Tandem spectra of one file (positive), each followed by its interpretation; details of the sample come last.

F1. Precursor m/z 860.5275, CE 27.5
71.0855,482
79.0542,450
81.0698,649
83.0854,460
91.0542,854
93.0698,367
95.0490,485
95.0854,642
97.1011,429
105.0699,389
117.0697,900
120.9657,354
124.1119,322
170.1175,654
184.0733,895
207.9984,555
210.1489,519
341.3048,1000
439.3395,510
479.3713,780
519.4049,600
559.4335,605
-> By mass alone: 170.1175 C9H16NO2+, 124.1119 C8H14N+, 117.0697 C9H9+, 105.0699 C8H9+, 97.1011 C7H13+, 95.0854 C7H11+, 95.0490 C6H7O+, 93.0698 C7H9+, 91.0542 C7H7+, 83.0854 C6H11+, 81.0698 C6H9+, 79.0542 C6H7+, 71.0855 C5H11+. Formula: undetermined. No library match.

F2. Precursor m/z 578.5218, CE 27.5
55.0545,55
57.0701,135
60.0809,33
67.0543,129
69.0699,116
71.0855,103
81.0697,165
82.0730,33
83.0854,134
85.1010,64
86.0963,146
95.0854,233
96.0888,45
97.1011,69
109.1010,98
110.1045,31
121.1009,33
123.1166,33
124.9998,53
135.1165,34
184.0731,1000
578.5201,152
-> By mass alone: 109.1010 C8H13+, 97.1011 C7H13+, 95.0854 C7H11+, 86.0963 C5H12N+, 85.1010 C6H13+, 83.0854 C6H11+, 81.0697 C6H9+, 71.0855 C5H11+, 69.0699 C5H9+, 67.0543 C5H7+, 57.0701 C4H9+, 55.0545 C4H7+. Formula: undetermined. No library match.

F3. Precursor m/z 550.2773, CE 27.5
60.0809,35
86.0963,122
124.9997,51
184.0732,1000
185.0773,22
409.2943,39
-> Tentative formulas, best first: C25H45NO10P+ (score 0.62, explains 93%); C30H41NNaO7+ (score 0.21, explains 93%); C27H45KNO8+ (score 0.15, explains 93%). Under C25H45NO10P+: peaks explained: 124.9997 C2H6O4P+, 86.0963 C5H12N+. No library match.

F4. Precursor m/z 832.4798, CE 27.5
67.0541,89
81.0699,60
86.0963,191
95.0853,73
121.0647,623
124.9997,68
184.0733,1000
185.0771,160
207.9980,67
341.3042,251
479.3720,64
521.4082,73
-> By mass alone: 121.0647 C8H9O+, 95.0853 C7H11+, 86.0963 C5H12N+, 81.0699 C6H9+, 67.0541 C5H7+. Formula: undetermined. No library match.

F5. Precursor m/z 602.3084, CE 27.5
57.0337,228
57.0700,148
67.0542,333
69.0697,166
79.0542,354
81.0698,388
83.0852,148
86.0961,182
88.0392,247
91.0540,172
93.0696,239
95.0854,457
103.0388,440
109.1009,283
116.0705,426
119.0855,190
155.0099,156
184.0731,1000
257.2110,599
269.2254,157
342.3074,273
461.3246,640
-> By mass alone: 119.0855 C9H11+, 116.0705 C5H10NO2+, 109.1009 C8H13+, 103.0388 C4H7O3+, 95.0854 C7H11+, 93.0696 C7H9+, 91.0540 C7H7+, 88.0392 C3H6NO2+, 86.0961 C5H12N+, 83.0852 C6H11+, 81.0698 C6H9+, 79.0542 C6H7+, 69.0697 C5H9+, 67.0542 C5H7+, 57.0700 C4H9+, 57.0337 C3H5O+. Tentative formulas, best first: C29H49NO10P+ (score 0.41, explains 95%). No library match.

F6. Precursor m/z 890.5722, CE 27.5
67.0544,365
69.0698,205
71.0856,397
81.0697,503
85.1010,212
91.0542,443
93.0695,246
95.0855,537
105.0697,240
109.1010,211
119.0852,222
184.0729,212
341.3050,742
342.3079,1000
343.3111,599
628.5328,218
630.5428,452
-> By mass alone: 119.0852 C9H11+, 109.1010 C8H13+, 105.0697 C8H9+, 95.0855 C7H11+, 93.0695 C7H9+, 91.0542 C7H7+, 85.1010 C6H13+, 81.0697 C6H9+, 71.0856 C5H11+, 69.0698 C5H9+, 67.0544 C5H7+. Formula: undetermined. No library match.

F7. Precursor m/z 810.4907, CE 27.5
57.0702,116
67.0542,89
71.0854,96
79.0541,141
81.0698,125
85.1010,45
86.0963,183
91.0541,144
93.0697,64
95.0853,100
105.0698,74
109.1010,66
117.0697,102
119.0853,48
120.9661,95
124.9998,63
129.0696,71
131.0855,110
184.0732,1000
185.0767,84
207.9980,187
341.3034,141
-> By mass alone: 131.0855 C10H11+, 129.0696 C10H9+, 117.0697 C9H9+, 109.1010 C8H13+, 105.0698 C8H9+, 95.0853 C7H11+, 93.0697 C7H9+, 91.0541 C7H7+, 86.0963 C5H12N+, 81.0698 C6H9+, 79.0541 C6H7+, 71.0854 C5H11+, 67.0542 C5H7+, 57.0702 C4H9+. Formula: undetermined. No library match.

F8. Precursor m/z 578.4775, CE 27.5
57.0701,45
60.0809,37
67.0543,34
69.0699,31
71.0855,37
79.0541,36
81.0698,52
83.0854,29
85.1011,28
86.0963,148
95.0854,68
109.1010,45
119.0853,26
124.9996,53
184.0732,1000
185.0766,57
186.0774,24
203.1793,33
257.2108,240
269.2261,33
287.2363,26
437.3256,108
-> By mass alone: 95.0854 C7H11+, 86.0963 C5H12N+, 81.0698 C6H9+. Formula: undetermined. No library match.
